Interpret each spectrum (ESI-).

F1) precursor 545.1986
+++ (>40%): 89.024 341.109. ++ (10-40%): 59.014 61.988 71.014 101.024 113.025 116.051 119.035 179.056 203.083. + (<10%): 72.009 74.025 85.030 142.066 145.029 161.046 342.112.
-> Candidate ion formulas, none certain: C23H32F2N4O7P-, score 0.58; C23H33N2O13-, score 0.42. Under C23H32F2N4O7P-: fragment formulas: 341.109 C12H20F2N2O5P-, 203.083 C11H11N2O2-, 142.066 C10H8N-, 119.035 C4H7O4-, 116.051 C8H6N-, 113.025 C5H5O3-, 101.024 C4H5O3-, 89.024 C3H5O3-, 85.030 C4H5O2-, 74.025 C2H4NO2-, 72.009 C2H2NO2-, 71.014 C3H3O2-, 59.014 C2H3O2-. Energy setting: 27.5.

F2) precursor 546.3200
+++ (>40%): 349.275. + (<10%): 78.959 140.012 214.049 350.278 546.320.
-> Ion C27H49NO8P-, likely [M-H]- of C27H50NO8P; structure open. Likely class: Glycerophospholipids. Estimated probability 0.97. Energy setting: 27.5.
Peak assignments: 78.959 = O3P- | 349.275 = C22H37O3- (loss of C5H12NO5P) | 546.320 = C27H49NO8P- precursor
Possible structures for C27H50NO8P [M-H]- (probability): CCCCCc1oc(CCCCCCCCCCC(=O)OCC(O)COP(=O)(O)OCCN)c(C)c1C (in silico): 9% | CCCCCc1oc(CCCCCCCCCCC(=O)OC(CO)COP(=O)(O)OCCN)c(C)c1C (in silico): 4% | not listed: 87%

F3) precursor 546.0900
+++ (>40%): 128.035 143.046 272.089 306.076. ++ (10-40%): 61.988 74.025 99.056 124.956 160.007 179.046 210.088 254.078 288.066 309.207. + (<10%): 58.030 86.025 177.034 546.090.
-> Candidate ion formulas, none certain: C16H26N3O14P2-, score 0.62. Under C16H26N3O14P2-: main product ions: 272.089 C10H14N3O6-, 254.078 C10H12N3O5-, 210.088 C9H12N3O3-, 179.046 C8H7N2O3-, 143.046 C5H7N2O3-, 128.035 C5H6NO3-, 124.956 CH3O3P2-, 99.056 C4H7N2O-, 86.025 C3H4NO2-, 74.025 C2H4NO2-, 58.030 C2H4NO-. Energy setting: 27.5.

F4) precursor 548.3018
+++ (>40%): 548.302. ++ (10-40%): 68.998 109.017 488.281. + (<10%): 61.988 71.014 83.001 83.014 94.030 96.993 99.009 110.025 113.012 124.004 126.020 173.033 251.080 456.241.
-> Candidate ion formulas, none certain: C33H42NO6-, score 0.82. Under C33H42NO6-: fragments: 488.281 C31H38NO4-, 456.241 C26H34NO6-, 126.020 C5H4NO3-, 110.025 C5H4NO2-, 99.009 C4H3O3-, 96.993 C4HO3-, 94.030 C5H4NO-, 83.014 C4H3O2-, 71.014 C3H3O2-, 68.998 C3HO2-. Losses from the precursor: C2H4O2 to 488.281. Energy setting: 27.5.

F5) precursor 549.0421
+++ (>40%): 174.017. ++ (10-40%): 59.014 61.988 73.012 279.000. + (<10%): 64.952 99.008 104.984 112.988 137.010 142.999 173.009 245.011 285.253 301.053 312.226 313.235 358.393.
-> By mass alone: 142.999 C5H3O5-, 59.014 C2H3O2-. Energy setting: 27.5.

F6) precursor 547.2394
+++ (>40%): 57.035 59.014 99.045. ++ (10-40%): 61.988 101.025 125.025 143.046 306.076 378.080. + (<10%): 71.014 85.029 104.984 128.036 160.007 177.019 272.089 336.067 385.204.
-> Best ion formula, uncertain: C25H39O13-. Estimated probability 0.89. Energy setting: 27.5.
Peak assignments: 57.035 = C3H5O- | 59.014 = C2H3O2- | 99.045 = C5H7O2- | 101.025 = C4H5O3- | 104.984 = C2HO5- | 125.025 = C6H5O3- | 378.080 = C14H18O12-•

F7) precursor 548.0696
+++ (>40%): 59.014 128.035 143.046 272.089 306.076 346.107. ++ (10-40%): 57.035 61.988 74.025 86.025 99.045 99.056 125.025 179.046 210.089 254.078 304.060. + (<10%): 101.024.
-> Candidate ion formulas, none certain: C15H24N3O15P2-, score 0.33. By mass alone: 143.046 C5H7N2O3-, 128.035 C5H6NO3-, 125.025 C6H5O3-, 101.024 C4H5O3-, 99.056 C4H7N2O-, 99.045 C5H7O2-, 86.025 C3H4NO2-, 74.025 C2H4NO2-, 59.014 C2H3O2-, 57.035 C3H5O-. Commonly read as 74.025 (glycinate), though other structures fit. Energy setting: 27.5.

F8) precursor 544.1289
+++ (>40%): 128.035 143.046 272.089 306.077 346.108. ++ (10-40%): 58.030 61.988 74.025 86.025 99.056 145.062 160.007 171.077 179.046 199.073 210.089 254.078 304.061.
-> By mass alone: 171.077 C7H11N2O3-, 145.062 C5H9N2O3-, 143.046 C5H7N2O3-, 128.035 C5H6NO3-, 99.056 C4H7N2O-, 86.025 C3H4NO2-, 74.025 C2H4NO2-, 58.030 C2H4NO-. Commonly read as 74.025 (glycinate), though other structures fit. Energy setting: 27.5.

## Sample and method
Study organism: Allium macrostemon
MS platform: Q Exactive
Dataset: Reference metabolome of Allium macrostemon, several tissues, redundant spectra removed
